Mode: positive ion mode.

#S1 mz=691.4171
301.1408 : 31% (C16H22NaO4+)
413.2676 : 100%
691.4130 : 53% (C40H60NaO8+ (precursor))
What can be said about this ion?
Best ion formula, uncertain: C40H60NaO8+. Eluted at 5.0 min.

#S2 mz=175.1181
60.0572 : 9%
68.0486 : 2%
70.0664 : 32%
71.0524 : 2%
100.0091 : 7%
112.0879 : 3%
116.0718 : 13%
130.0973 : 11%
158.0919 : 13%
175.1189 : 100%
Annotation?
Composition C6H15N4O2+; not identified further. A better scan would help confirm this. Eluted at 5.0 min.

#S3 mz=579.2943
301.1404 : 100% (C16H22NaO4+)
562.4850 : 10%
Identity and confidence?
Composition C32H44NaO8+; not identified further. A better scan would help confirm this. Eluted at 5.0 min.

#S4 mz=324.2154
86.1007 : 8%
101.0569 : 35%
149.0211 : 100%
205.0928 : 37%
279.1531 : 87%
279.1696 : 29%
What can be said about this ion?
Best ion formula, uncertain: C18H30NO4+. A better scan would help confirm this. Eluted at 5.1 min.

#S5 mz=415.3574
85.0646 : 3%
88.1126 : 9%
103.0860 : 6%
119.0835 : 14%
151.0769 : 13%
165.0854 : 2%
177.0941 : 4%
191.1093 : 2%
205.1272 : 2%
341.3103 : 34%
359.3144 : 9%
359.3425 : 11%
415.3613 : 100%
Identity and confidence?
Fragments with one fitting formula: 103.0860 C4H11N2O+, 88.1126 C5H14N+. Formula: undetermined. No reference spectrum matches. Eluted at 5.1 min.

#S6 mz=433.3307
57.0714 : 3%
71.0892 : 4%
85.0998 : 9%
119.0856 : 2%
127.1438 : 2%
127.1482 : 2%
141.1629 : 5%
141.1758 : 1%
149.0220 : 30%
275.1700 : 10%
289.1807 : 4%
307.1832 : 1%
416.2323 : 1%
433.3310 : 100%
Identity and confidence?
Composition C27H45O4+; not identified further. A better scan would help confirm this. Eluted at 5.1 min.

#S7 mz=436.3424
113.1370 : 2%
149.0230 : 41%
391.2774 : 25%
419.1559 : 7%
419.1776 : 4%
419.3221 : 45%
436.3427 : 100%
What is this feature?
Composition C26H46NO4+; not identified further. A better scan would help confirm this. Eluted at 5.1 min.

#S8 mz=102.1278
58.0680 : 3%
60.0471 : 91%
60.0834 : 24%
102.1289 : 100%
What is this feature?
Best ion formula, uncertain: C6H16N+. Eluted at 5.1 min.

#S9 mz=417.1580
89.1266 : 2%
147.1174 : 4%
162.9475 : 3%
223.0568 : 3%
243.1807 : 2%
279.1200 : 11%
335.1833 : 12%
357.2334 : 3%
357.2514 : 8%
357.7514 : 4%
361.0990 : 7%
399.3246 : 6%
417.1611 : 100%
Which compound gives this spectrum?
Composition C19H31O6P2+; not identified further. A better scan would help confirm this. Eluted at 5.1 min.

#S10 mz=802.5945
184.0726 : 19% (C5H15NO4P+)
784.5828 : 100% (C44H83NO8P+ (loss of H2O))
802.5956 : 88% (C44H85NO9P+ (precursor))
What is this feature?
Probably PC 36:2;O, C44H84NO9P, as [M+H]+. A better scan would help confirm this. Eluted at 5.2 min.

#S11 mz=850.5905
184.0723 : 15% (C5H15NO4P+)
675.5470 : 2%
676.5453 : 9% (C41H75NO4P+ (loss of C7H10O5))
791.5211 : 3%
832.5837 : 75% (C48H83NO8P+ (loss of H2O))
850.6017 : 100% (C48H85NO9P+ (precursor))
What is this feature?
Best ion formula, uncertain: C48H85NO9P+. A better scan would help confirm this. Eluted at 5.2 min.

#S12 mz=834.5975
184.0716 : 2%
236.2371 : 6% (C16H30N+)
264.2684 : 4% (C18H34N+)
474.4697 : 4% (C32H60NO+)
492.4781 : 38% (C32H62NO2+)
510.4879 : 8% (C32H64NO3+)
654.5327 : 2%
775.4987 : 3%
816.5866 : 52% (C44H82NO12+ (loss of H2O))
834.5959 : 100% (C44H84NO13+ (precursor))
What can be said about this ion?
A weak lead: Hex2Cer 32:1;O2, C44H83NO13, [M+H]+. Eluted at 5.2 min.

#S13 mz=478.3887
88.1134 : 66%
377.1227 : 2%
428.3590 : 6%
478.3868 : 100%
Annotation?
Best ion formula, uncertain: C29H52NO4+. A better scan would help confirm this. Eluted at 5.2 min.

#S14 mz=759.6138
184.0727 : 18%
701.5596 : 100% (C42H79NaO4P+ (loss of C2H6N2))
759.6060 : 27% (C44H85N2NaO4P+ (precursor))
Which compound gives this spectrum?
Best ion formula, uncertain: C44H85N2NaO4P+. A better scan would help confirm this. Eluted at 5.3 min.

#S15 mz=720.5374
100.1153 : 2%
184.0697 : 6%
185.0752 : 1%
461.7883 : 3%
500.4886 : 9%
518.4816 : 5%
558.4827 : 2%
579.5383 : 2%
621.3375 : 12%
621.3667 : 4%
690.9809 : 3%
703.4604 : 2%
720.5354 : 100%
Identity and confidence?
Best ion formula, uncertain: C39H77NO8P+. What was isolated is the M+2 isotope of that ion. Eluted at 5.3 min.

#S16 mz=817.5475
163.1137 : 2%
217.1568 : 3%
219.1749 : 44% (C15H23O+)
260.1662 : 2%
346.1774 : 10%
564.3428 : 33% (C33H46N3O5+)
564.3795 : 1%
576.2526 : 2%
632.3055 : 2%
632.3370 : 15%
688.3968 : 13% (C40H54N3O7+ (loss of C8H19N))
744.4329 : 2%
744.4660 : 8% (C45H64N2O7+•)
759.5833 : 5%
772.5341 : 2%
782.4992 : 4%
782.5239 : 11%
817.5489 : 100% (C48H73N4O7+ (precursor))
Identity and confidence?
Ion C48H73N4O7+, likely [M+NH4]+ of C48H69N3O7; structure open. Likely class: Benzene and substituted derivatives. Eluted at 5.3 min.
Possible structures for C48H69N3O7 [M+NH4]+ (probability): CC(C)(C)c1cc(Cn2c(=O)n(Cc3cc(C(C)(C)C)c(O)c(C(C)(C)C)c3)c(=O)n(C(O)c3cc(C(C)(C)C)c(O)c(C(C)(C)C)c3)c2=O)cc(C(C)(C)C)c1O (in silico) 0.12 | CC(C)(C)c1cc(Cn2c(=O)n(Cc3cc(C(C)(C)C)c(O)c(C(C)(C)C)c3)c(=O)n(Cc3cc(C(C)(C)C)c(O)c(C(C)(C)CO)c3)c2=O)cc(C(C)(C)C)c1O (in silico) 0.04 | something else 0.84

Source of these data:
Run details: run type: pooled QC
Data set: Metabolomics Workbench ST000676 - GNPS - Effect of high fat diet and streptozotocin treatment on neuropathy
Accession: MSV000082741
